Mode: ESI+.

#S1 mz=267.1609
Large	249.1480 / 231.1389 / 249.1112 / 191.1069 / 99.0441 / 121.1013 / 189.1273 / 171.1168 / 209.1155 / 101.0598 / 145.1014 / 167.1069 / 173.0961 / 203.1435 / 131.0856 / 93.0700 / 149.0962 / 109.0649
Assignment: Precursor loses 2 H2O to 231.1389. By mass alone: 145.1014 C11H13+, 131.0856 C10H11+, 121.1013 C9H13+, 93.0700 C7H9+. Elutes at 123 s.

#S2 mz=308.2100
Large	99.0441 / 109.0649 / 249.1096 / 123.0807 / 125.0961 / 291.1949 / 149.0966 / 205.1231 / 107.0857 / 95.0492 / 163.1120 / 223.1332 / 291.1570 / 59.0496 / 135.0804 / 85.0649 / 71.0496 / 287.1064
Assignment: By mass alone: 107.0857 C8H11+, 71.0496 C4H7O+, 59.0496 C3H7O+. Elutes at 134 s.

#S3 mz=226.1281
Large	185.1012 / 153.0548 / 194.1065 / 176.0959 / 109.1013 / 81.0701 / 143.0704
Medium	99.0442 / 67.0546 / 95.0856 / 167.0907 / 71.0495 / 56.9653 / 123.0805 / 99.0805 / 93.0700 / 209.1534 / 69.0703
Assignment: By mass alone: 81.0701 C6H9+, 71.0495 C4H7O+, 69.0703 C5H9+, 67.0546 C5H7+. Elutes at 180 s.

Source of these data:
Species: Homo sapiens
Instrument: Q Exactive
Study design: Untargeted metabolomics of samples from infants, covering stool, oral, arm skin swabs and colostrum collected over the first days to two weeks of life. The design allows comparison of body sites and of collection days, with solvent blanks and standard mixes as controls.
Run details: material: oral cavity swab; time: day 6; method: C18 reverse phase, positive ESI, Q Exactive; extract: ethanol-water (9:1)
Keywords: SEED, untargeted metabolomics, fecal
Accession: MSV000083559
